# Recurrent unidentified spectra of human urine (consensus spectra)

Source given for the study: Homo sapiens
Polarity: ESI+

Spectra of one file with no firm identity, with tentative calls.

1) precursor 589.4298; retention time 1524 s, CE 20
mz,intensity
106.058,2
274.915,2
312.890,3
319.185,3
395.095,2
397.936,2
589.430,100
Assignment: Tentative composition C30H62NaO9+. This ion alone may not settle the call.

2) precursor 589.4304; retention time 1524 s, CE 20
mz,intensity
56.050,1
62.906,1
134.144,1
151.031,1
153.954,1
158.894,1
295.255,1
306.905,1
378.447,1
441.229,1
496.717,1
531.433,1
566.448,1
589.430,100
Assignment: Tentative composition C30H62NaO9+. This ion alone may not settle the call.

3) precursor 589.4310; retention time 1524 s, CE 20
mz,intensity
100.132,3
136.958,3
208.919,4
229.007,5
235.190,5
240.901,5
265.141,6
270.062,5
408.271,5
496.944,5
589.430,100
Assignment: Tentative composition C30H62NaO9+. This ion alone may not settle the call.

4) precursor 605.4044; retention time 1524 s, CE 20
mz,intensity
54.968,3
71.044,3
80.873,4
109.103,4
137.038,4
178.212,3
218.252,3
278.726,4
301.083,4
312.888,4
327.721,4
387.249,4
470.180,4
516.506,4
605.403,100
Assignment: Tentative composition C30H62KO9+. This ion alone may not settle the call.

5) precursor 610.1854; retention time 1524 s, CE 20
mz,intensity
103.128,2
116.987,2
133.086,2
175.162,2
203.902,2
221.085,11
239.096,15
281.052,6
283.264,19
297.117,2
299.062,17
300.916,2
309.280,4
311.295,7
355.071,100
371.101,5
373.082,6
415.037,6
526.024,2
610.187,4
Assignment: Reads as siloxane background ion. Estimated probability 0.95.

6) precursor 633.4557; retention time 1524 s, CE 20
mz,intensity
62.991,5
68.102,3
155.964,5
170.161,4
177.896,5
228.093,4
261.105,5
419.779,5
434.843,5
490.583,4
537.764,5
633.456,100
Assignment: Tentative composition C32H66NaO10+. This ion alone may not settle the call.

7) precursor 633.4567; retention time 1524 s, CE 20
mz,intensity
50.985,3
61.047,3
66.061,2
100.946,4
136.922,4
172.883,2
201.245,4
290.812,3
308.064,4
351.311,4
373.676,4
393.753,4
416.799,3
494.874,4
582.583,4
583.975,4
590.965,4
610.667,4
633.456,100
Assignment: Tentative composition C32H66NaO10+. This ion alone may not settle the call.

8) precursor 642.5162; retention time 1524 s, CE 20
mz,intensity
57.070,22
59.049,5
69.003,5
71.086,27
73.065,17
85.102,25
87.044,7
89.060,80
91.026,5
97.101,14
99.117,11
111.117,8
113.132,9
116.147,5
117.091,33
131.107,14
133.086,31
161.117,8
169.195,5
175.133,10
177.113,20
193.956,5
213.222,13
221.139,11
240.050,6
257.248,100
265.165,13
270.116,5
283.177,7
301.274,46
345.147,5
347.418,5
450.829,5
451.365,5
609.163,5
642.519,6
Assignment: Ion C33H72NO10+, likely [M+NH4]+ of C33H68O10; structure open. Likely class: Organooxygen compounds. Estimated probability 0.94.
Candidates for C33H68O10 [M+NH4]+, with the chance of each: 0.17 CCCCCCCCCCCCOCCOCCOCCOCCOCCOCCOCCOCCOCCOC(C)C; 0.83 none of these
Peak assignments: 642.519 C33H72NO10+ (precursor); 451.365 C24H51O7+; 301.274 C18H37O3+; 265.165 C12H25O6+; 257.248 C16H33O2+; 221.139 C10H21O5+; 213.222 C14H29O+; 177.113 C8H17O4+; 175.133 C9H19O3+; 169.195 C12H25+; 161.117 C8H17O3+; 133.086 C6H13O3+; 131.107 C7H15O2+; 117.091 C6H13O2+; 113.132 C8H17+; 111.117 C8H15+; 99.117 C7H15+; 97.101 C7H13+; 89.060 C4H9O2+; 87.044 C4H7O2+; 85.102 C6H13+; 73.065 C4H9O+; 71.086 C5H11+; 59.049 C3H7O+; 57.070 C4H9+

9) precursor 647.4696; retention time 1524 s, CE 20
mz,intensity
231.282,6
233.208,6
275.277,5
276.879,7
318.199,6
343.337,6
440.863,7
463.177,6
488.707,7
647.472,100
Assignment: The ion is C33H68NaO10+. This ion alone may not settle the call.

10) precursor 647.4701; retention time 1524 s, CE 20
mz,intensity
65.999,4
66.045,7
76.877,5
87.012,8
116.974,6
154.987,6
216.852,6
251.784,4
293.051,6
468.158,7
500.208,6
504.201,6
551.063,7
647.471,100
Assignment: The ion is C33H68NaO10+. This ion alone may not settle the call.

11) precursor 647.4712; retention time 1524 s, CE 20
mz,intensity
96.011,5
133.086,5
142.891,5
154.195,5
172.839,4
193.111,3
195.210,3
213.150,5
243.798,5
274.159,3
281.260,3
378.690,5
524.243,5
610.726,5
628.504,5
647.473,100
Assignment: The ion is C33H68NaO10+. This ion alone may not settle the call.

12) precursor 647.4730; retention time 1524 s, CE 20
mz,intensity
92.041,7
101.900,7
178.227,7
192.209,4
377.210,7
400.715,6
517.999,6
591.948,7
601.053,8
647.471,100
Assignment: The ion is C33H68NaO10+. This ion alone may not settle the call.

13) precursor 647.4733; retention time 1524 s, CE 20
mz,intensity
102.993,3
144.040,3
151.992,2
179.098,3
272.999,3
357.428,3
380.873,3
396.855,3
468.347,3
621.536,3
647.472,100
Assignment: The ion is C33H68NaO10+. This ion alone may not settle the call.

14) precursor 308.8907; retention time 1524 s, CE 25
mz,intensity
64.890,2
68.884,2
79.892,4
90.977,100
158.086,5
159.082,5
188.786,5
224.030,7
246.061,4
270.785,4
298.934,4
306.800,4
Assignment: Reads as inorganic or metal-containing ion. This scan alone may not settle the call. Estimated probability 0.78.

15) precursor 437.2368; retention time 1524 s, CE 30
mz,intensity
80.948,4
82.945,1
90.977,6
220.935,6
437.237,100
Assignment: The ion is C18H38NaO10+. This ion alone may not settle the call.

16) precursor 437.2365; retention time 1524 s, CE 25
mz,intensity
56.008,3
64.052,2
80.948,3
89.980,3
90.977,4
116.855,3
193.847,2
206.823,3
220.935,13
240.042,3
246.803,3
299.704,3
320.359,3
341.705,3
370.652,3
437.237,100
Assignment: The ion is C18H38NaO10+. This ion alone may not settle the call.
